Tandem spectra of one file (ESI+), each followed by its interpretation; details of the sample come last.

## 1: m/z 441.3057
86.097	23 [C5H12N+]
110.070	28
115.085	10 [C5H11N2O+]
120.080	25 [C8H10N+]
129.104	22
130.066	9
136.077	17
155.081	11 [C7H11N2O2+]
169.137	11
183.146	20
187.145	14
197.125	15
199.178	11
201.123	19 [C9H17N2O3+]
211.145	11
215.138	100 [C10H19N2O3+]
225.165	9
229.154	50 [C11H21N2O3+]
Assignment: Best ion formula, uncertain: C22H41N4O5+. A better scan would help confirm this. (p = 0.78). RT = 3.6 min

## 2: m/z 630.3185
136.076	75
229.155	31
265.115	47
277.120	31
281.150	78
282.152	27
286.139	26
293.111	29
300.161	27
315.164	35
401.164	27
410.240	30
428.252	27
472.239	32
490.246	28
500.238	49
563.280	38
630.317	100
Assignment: Tentative formulas, best first: C33H48N3O7S+ (91% of fragment height). Low-mass fragments fit 136.076 C8H10NO+. Often a marker: 136.076 (tyrosine immonium); isomers are possible. RT = 3.6 min

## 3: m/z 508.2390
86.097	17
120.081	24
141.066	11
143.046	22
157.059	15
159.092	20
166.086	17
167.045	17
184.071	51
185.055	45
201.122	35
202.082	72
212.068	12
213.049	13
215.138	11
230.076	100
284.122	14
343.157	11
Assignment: Tentative formulas, best first: C23H34N5O8+ (92% of fragment height). Low-mass fragments fit 159.092 C10H11N2+, 141.066 C6H9N2O2+, 120.081 C8H10N+, 86.097 C5H12N+. Often a marker: 159.092 (tryptophan immonium), 120.081 (phenylalanine immonium); isomers are possible. RT = 3.6 min

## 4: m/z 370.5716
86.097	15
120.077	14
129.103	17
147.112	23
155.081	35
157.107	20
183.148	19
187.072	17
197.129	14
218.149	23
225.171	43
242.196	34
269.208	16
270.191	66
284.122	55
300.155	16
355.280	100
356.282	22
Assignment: Low-mass fragments fit 147.112 C6H15N2O2+, 86.097 C5H12N+. Often a marker: 86.097 (leucine or isoleucine immonium); isomers are possible. RT = 3.6 min

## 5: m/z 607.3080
86.097	19 [C5H12N+]
120.081	72 [C8H10N+]
157.134	70 [C8H17N2O+]
177.102	81 [C10H13N2O+]
185.128	66 [C9H17N2O2+]
201.085	100 [C6H11N5O3+•]
201.123	21 [C9H17N2O3+]
205.097	64 [C11H13N2O2+]
215.137	17
219.097	33 [C8H15N2O5+]
242.149	93 [C11H20N3O3+]
243.155	20
249.124	22 [C16H15N3+•]
277.116	28
334.136	31
361.223	55 [C19H29N4O3+]
518.260	18 [C25H36N5O7+]
607.308	22 [C28H43N6O9+ precursor]
Assignment: C28H43N6O9+; most likely C28H42N6O9 as [M+H]+. No structure assigned. (p = 0.78). RT = 3.6 min.
Candidates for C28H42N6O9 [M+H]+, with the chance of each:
  CC(C)CC(NC(=O)C(C)N)C(=O)NCC(=O)NC(Cc1ccccc1)C(=O)NC(CCC(=O)O)C(=O)NC(C)C(=O)O (in silico), p=11%
  something else, p=89%

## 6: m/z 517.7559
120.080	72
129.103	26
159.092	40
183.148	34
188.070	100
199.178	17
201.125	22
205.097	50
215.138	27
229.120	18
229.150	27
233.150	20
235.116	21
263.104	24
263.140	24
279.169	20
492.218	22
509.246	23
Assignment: Low-mass fragments fit 129.103 C6H13N2O+, 120.080 C8H10N+. Often a marker: 120.080 (phenylalanine immonium); isomers are possible. RT = 3.7 min

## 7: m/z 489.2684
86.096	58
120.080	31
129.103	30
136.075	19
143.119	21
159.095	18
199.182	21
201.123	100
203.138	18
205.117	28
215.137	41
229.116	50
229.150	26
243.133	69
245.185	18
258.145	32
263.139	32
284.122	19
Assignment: Low-mass fragments fit 120.080 C8H10N+, 86.096 C5H12N+. Often a marker: 120.080 (phenylalanine immonium), 86.096 (leucine or isoleucine immonium); isomers are possible. RT = 3.7 min

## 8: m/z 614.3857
86.097	16 [C5H12N+]
101.071	16 [C4H9N2O+]
129.102	11 [C6H13N2O+]
157.133	46 [C8H17N2O+]
172.108	18 [C7H14N3O2+]
185.128	29 [C9H17N2O2+]
200.103	39 [C8H14N3O3+]
215.139	13 [C10H19N2O3+]
242.147	11 [C9H18N6O2+•]
243.134	13
299.170	29
313.186	100
314.190	15
341.182	23 [C15H25N4O5+]
370.206	11
384.223	74 [C17H30N5O5+]
385.225	14
483.289	19 [C22H39N6O6+]
Assignment: Tentatively CCC(C)C(NC(=O)C(NC(=O)C(C)NC(=O)C(C)N)C(C)C)C(=O)NC(CCC(N)=O)C(=O)NC(CC(C)C)C(=O)O or a related isomer (C28H51N7O8, [M+H]+). Likely class: Carboxylic acids and derivatives. (p = 0.51). RT = 3.7 min

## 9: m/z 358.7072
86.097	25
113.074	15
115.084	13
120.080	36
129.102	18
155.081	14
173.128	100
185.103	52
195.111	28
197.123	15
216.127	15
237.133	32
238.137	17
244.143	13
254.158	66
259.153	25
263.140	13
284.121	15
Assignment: Low-mass fragments fit 129.102 C6H13N2O+, 120.080 C8H10N+. Often a marker: 120.080 (phenylalanine immonium); isomers are possible. RT = 3.7 min

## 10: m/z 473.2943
86.097	30
102.054	10 [C4H8NO2+]
110.071	10 [C5H8N3+]
120.080	34 [C8H10N+]
129.102	17 [C6H13N2O+]
136.074	8 [C8H10NO+]
155.081	8 [C7H11N2O2+]
183.112	16 [C9H15N2O2+]
197.126	15
201.122	30 [C9H17N2O3+]
215.138	100 [C10H19N2O3+]
216.140	16
229.118	15 [C10H17N2O4+]
229.155	9
231.117	24
235.109	9
243.131	28
244.132	8 [C15H18NO2+]
Assignment: C22H41N4O7+; most likely C22H40N4O7 as [M+H]+. No structure assigned. A better scan would help confirm this. (p = 0.71). RT = 3.7 min

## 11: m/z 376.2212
84.044	8 [C4H6NO+]
84.082	8
110.071	13 [C5H8N3+]
116.070	23 [C5H10NO2+]
116.095	4
120.081	100 [C8H10N+]
121.083	9
129.099	7
132.083	9
136.074	5
139.086	5 [C7H11N2O+]
159.086	5
186.090	7
229.155	24
231.113	17 [C13H15N2O2+]
253.165	5
263.138	18 [C14H19N2O3+]
264.151	8
Assignment: C20H30N3O4+; most likely C20H29N3O4 as [M+H]+. No structure assigned. A better scan would help confirm this. (p = 0.74). RT = 3.7 min.
Candidates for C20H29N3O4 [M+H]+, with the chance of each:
  Phe-Pro-Ile, CCC(C)C(NC(=O)C1CCCN1C(=O)C(N)Cc1ccccc1)C(=O)O, p=10%
  Leu-Phe-Pro, CC(C)CC(N)C(=O)NC(Cc1ccccc1)C(=O)N1CCCC1C(=O)O, p=8%
  Ile-Phe-Pro, CCC(C)C(N)C(=O)NC(Cc1ccccc1)C(=O)N1CCCC1C(=O)O, p=6%
  Phe-Ile-Pro, CCC(C)C(NC(=O)C(N)Cc1ccccc1)C(=O)N1CCCC1C(=O)O, p=3%
  something else, p=73%

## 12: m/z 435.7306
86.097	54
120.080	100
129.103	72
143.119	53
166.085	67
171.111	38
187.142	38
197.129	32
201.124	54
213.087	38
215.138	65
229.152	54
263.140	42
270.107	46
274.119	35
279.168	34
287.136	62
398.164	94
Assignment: Low-mass fragments fit 120.080 C8H10N+, 86.097 C5H12N+. Often a marker: 120.080 (phenylalanine immonium), 86.097 (leucine or isoleucine immonium); isomers are possible. RT = 3.7 min

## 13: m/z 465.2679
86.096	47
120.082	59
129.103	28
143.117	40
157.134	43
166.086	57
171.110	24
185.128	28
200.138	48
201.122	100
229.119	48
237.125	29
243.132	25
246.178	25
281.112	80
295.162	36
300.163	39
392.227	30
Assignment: Low-mass fragments fit 166.086 C9H12NO2+, 86.096 C5H12N+. Often a marker: 86.096 (leucine or isoleucine immonium); isomers are possible. RT = 3.7 min

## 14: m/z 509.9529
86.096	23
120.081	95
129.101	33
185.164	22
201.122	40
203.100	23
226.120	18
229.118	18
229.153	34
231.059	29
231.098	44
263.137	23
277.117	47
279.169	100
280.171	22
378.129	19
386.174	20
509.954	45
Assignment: Low-mass fragments fit 120.081 C8H10N+, 86.096 C5H12N+. Often a marker: 120.081 (phenylalanine immonium), 86.096 (leucine or isoleucine immonium); isomers are possible. RT = 3.7 min

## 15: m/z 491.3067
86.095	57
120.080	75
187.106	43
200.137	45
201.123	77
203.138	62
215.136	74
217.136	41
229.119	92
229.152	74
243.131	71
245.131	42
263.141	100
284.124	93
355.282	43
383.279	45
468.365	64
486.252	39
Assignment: Low-mass fragments fit 120.080 C8H10N+. Often a marker: 120.080 (phenylalanine immonium); isomers are possible. RT = 3.7 min

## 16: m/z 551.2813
86.097	8 [C5H12N+]
113.071	11 [C5H9N2O+]
115.086	7 [C5H11N2O+]
120.081	20 [C8H10N+]
129.101	10
143.116	5
156.101	5 [C8H14NO2+]
166.086	11 [C9H12NO2+]
171.114	3
183.112	6 [C9H15N2O2+]
201.122	100 [C9H17N2O3+]
202.126	11
228.132	3
229.118	15
243.113	6 [C14H15N2O2+]
289.117	8 [C15H17N2O4+]
306.144	21 [C15H20N3O4+]
369.176	6 [C16H25N4O6+]
Assignment: C25H39N6O8+; most likely C25H38N6O8 as [M+H]+. No structure assigned. (p = 0.81). RT = 3.7 min

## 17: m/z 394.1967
86.098	7
103.054	11 [C8H7+]
110.071	10 [C5H8N3+]
120.081	100 [C8H10N+]
121.082	7
129.103	20
130.065	34 [C9H8N+]
141.103	23
144.081	16 [C10H10N+]
156.101	31 [C8H14NO2+]
159.093	9
172.073	9
175.085	16 [C10H11N2O+]
186.090	7 [C12H12NO+]
190.085	12
201.123	31 [C9H17N2O3+]
217.098	9
235.106	28
Assignment: Tentatively Leu-Phe-Asp, CC(C)CC(N)C(=O)NC(Cc1ccccc1)C(=O)NC(CC(=O)O)C(=O)O or a related isomer (C19H27N3O6, [M+H]+). (p = 0.52). RT = 3.7 min

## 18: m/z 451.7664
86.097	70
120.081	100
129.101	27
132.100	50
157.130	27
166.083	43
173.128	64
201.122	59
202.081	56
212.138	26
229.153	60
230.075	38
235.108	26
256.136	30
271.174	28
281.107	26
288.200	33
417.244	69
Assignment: Low-mass fragments fit 120.081 C8H10N+. Often a marker: 120.081 (phenylalanine immonium); isomers are possible. RT = 3.8 min

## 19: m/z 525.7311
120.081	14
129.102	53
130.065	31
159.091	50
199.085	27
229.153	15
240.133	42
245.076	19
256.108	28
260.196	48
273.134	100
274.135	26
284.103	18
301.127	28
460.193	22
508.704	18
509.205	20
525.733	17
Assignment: Losses from the precursor: NH3 to 508.704. Low-mass fragments fit 159.091 C10H11N2+, 130.065 C9H8N+, 129.102 C6H13N2O+. Often a marker: 159.091 (tryptophan immonium), 130.065 (indole methylene); isomers are possible. RT = 3.8 min

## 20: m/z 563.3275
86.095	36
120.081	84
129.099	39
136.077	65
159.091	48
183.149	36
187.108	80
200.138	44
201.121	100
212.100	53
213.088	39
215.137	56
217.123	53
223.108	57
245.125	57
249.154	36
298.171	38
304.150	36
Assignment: Low-mass fragments fit 159.091 C10H11N2+. Often a marker: 159.091 (tryptophan immonium); isomers are possible. RT = 3.8 min

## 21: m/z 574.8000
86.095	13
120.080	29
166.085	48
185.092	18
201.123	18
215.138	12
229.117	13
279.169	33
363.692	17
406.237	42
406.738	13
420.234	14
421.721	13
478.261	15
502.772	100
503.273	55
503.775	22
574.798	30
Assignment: Low-mass fragments fit 120.080 C8H10N+, 86.095 C5H12N+. Often a marker: 120.080 (phenylalanine immonium); isomers are possible. RT = 3.8 min

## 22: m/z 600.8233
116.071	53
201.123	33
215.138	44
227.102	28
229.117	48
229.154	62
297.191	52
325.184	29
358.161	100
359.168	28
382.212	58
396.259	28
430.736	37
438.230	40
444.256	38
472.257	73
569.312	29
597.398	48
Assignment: Low-mass fragments fit 116.071 C5H10NO2+. RT = 3.8 min

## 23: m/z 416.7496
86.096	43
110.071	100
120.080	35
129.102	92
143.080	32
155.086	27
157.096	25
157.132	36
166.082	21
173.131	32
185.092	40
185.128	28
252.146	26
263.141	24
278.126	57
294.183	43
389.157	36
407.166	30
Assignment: Low-mass fragments fit 173.131 C13H17+, 129.102 C6H13N2O+, 120.080 C8H10N+, 110.071 C5H8N3+, 86.096 C5H12N+. Often a marker: 120.080 (phenylalanine immonium), 110.071 (histidine immonium), 86.096 (leucine or isoleucine immonium); isomers are possible. RT = 3.8 min

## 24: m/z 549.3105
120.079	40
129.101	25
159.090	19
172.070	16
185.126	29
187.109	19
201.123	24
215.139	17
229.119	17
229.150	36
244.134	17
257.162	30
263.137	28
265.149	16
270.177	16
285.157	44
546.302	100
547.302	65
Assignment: Not annotated. RT = 3.8 min

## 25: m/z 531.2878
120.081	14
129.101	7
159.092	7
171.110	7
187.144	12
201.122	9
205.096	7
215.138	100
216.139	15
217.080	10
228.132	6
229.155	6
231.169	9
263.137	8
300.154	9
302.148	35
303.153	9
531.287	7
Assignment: Low-mass fragments fit 159.092 C10H11N2+, 120.081 C8H10N+. RT = 3.8 min

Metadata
Organism or sample type: Homo sapiens
Mass spectrometer: maXis
Preparation in this study: Sputum extracted with ethyl acetate then methanol, diluted in methanol with ampicillin internal standard; Bruker maXis Impact II LC-MS/MS, Kinetex C18 UPLC column, 14 min water-acetonitrile gradient.
Extract: ethyl acetate and methanol
Material: sputum
Clinical group: cystic fibrosis
Method: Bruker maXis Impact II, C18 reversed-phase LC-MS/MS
Project: Longitudinal CF Sputum Samples
